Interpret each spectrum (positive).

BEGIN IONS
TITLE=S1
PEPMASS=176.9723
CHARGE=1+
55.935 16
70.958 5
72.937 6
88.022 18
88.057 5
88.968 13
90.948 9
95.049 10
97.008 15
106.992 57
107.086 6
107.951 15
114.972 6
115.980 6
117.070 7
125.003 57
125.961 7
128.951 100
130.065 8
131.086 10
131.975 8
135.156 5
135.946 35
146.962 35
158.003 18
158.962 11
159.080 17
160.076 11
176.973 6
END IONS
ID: Likely inorganic or metal-containing ion. (p = 0.80). Retention 2.2 min.

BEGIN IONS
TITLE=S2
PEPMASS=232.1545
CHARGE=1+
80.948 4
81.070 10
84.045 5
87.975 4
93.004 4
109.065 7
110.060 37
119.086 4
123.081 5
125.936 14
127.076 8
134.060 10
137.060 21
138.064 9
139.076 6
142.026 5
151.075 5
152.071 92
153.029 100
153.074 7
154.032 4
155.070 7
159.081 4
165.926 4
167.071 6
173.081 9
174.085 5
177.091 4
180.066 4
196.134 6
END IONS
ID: Tentative composition C11H22NO4+. (p = 0.53). Retention 2.2 min.
Fragment ions: 81.070: C6H9+ | 84.045: C4H6NO+ | 109.065: C7H9O+ | 110.060: C6H8NO+ | 123.081: C8H11O+ | 127.076: C7H11O2+ | 134.060: C8H8NO+ (loss of C3H14O3) | 137.060: C8H9O2+ (loss of C3H13NO2) | 139.076: C8H11O2+ (loss of C3H11NO2) | 151.075: C9H11O2+ (loss of C2H11NO2) | 152.071: C8H10NO2+ (loss of C3H12O2) | 155.070: C8H11O3+ (loss of C3H11NO) | 173.081: C8H13O4+ (loss of C3H9N) | 196.134: C11H18NO2+ (loss of 2 H2O)

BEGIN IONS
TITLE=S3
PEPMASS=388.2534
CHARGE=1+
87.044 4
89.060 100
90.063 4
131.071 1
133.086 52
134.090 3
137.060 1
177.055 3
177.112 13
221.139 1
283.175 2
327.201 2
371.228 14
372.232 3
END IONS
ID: Likely Octaethylene glycol, OCCOCCOCCOCCOCCOCCOCCOCCO (C16H34O9, [M+NH4]+). Class: Organooxygen compounds. (p = 0.75). Retention 2.4 min.
Ranked candidates for C16H34O9 [M+NH4]+: Octaethylene glycol, OCCOCCOCCOCCOCCOCCOCCOCCO (75%) | other (25%)
Fragment ions: 87.044: C4H7O2+ | 89.060: C4H9O2+ (*CCOCCO) | 133.086: C6H13O3+ (*CCOCCOCCO) | 177.112: C8H17O4+ (*CCOCCOCCOCCO) | 371.228: C16H35O9+ (loss of NH3)

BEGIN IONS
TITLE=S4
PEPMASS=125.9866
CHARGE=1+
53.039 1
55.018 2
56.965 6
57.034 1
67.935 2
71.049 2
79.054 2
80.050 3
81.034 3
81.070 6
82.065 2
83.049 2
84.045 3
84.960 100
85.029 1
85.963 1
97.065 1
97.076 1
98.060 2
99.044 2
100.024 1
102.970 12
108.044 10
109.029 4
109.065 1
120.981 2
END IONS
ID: Reads as calcium adduct ion (CaC3H4NO2+). (p = 0.65). Retention 2.2 min.

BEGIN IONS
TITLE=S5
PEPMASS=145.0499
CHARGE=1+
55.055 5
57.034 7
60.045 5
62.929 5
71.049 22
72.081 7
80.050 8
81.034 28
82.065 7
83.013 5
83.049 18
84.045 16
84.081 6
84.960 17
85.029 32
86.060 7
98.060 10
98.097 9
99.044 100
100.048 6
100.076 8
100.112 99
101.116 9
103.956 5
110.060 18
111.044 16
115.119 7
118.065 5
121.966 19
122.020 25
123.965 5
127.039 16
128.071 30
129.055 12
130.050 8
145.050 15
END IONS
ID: Ion formula C6H9O4+; adduct and structure open. Retention 2.4 min.

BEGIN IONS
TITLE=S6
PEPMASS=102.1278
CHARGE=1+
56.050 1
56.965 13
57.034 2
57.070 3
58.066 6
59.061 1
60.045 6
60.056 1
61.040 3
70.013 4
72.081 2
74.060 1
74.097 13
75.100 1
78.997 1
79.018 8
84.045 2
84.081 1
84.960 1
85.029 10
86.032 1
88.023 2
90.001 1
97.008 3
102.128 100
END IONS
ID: Likely formula C6H15N ([M+H]+, ion C6H16N+). Retention 2.3 min.

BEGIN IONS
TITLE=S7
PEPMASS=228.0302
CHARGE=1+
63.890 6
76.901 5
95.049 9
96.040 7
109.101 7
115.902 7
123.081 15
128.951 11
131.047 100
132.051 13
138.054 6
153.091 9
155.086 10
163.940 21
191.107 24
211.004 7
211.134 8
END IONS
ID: Unassigned. Retention 2.3 min.

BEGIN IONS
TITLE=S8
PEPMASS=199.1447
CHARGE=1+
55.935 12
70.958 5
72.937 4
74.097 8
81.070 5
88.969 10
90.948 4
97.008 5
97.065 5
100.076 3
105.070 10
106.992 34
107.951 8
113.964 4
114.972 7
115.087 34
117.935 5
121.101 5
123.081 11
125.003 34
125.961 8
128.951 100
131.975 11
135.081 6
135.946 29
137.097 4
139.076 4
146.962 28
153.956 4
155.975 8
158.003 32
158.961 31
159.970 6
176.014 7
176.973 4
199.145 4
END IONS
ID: Tentative composition C10H19N2O2+. Another ion of the same compound would help confirm this. Much of the strong signal is not assigned to this ion. Retention 2.3 min.

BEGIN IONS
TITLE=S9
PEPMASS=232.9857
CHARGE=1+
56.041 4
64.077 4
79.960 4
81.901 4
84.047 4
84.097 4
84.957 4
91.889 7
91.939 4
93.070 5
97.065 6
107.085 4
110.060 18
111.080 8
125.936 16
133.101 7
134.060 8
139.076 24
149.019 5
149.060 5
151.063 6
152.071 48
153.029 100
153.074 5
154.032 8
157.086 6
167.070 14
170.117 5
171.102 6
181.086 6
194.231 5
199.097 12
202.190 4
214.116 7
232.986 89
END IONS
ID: Mass differences fit SO3 to 153.029. Retention 2.2 min.

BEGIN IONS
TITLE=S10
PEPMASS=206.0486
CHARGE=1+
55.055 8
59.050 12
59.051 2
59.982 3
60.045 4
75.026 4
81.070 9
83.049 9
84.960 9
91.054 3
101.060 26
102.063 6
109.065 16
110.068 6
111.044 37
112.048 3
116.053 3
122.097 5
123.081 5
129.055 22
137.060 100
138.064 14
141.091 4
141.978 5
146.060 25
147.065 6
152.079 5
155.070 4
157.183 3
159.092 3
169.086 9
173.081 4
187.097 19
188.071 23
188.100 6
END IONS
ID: Fragments with one fitting formula: 129.055 C6H9O3+, 111.044 C6H7O2+, 109.065 C7H9O+, 101.060 C5H9O2+, 83.049 C5H7O+, 81.070 C6H9+, 59.050 C3H7O+, 55.055 C4H7+. Retention 2.2 min.

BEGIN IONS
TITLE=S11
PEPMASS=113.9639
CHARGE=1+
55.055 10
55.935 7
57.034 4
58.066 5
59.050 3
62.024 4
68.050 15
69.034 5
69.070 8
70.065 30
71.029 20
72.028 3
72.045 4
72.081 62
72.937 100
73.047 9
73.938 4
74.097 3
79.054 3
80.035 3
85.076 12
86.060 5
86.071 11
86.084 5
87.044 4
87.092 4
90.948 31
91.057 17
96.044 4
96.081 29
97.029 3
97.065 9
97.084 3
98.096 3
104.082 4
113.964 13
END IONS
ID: Reads as iron adduct ion (FeC2H4NO+). A better scan would help confirm this. (p = 0.95). Retention 2.2 min.

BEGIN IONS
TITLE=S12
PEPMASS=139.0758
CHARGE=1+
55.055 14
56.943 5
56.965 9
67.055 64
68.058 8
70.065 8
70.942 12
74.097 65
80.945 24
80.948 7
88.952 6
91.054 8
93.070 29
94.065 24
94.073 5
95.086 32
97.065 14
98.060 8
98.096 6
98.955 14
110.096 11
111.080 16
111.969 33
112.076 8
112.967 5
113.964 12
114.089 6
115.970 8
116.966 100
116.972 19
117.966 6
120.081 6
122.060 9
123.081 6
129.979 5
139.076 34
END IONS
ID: Tentative composition C8H11O2+. A better scan would help confirm this. Retention 2.2 min.

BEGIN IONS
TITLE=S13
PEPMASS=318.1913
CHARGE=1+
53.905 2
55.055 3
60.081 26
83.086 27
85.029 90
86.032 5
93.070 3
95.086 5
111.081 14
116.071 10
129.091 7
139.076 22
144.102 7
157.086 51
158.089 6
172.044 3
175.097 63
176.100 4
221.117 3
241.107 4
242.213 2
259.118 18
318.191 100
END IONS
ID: Tentatively the lipid CAR 8:1;O2 (C15H27NO6, [M+H]+). (p = 0.53). Retention 2.3 min.
Fragment ions: 60.081: C3H10N+ | 83.086: C6H11+ | 85.029: C4H5O2+ | 95.086: C7H11+ | 111.081: C7H11O+ | 116.071: C5H10NO2+ | 129.091: C7H13O2+ | 139.076: C8H11O2+ | 144.102: C7H14NO2+ | 157.086: C8H13O3+ | 175.097: C8H15O4+ | 241.107: C12H17O5+ (loss of C3H11NO) | 259.118: C12H19O6+ (loss of C3H9N) | 318.191: C15H28NO6+ (precursor)

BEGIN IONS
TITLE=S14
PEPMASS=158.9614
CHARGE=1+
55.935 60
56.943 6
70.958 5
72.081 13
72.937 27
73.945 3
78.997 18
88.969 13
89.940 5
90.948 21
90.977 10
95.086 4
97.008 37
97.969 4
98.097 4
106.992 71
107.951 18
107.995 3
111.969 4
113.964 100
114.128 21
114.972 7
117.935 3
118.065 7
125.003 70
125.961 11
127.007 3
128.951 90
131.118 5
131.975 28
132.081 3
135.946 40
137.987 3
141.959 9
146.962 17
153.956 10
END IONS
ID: Likely inorganic or metal-containing ion. (p = 0.80). Retention 2.1 min.

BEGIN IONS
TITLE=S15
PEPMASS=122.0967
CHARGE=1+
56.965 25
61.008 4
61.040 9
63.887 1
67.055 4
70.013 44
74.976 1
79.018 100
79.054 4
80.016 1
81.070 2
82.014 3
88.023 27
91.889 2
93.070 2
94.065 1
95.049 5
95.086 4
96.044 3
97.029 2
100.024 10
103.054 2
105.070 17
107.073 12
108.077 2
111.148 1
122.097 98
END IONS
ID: Tentative composition C8H12N+. Possibly formed in the source. Much of the strong signal is not assigned to this ion. Retention 2.3 min.

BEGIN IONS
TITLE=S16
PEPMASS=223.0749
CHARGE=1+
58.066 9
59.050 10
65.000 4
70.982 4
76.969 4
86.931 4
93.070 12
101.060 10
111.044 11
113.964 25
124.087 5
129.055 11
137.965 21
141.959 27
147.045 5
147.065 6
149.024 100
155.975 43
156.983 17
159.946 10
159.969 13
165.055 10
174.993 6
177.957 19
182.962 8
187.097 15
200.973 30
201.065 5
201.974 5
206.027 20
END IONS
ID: Mass differences fit HCl to 187.097. Fragments with one fitting formula: 147.065 C6H11O4+, 129.055 C6H9O3+, 101.060 C5H9O2+, 93.070 C7H9+, 59.050 C3H7O+, 58.066 C3H8N+. Retention 2.2 min.

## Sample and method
Sample origin: Homo sapiens
Instrument: Q Exactive
Study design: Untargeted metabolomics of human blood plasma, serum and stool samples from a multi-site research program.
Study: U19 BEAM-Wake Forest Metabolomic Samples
Keywords: Serum, Plasma, Fecal
MassIVE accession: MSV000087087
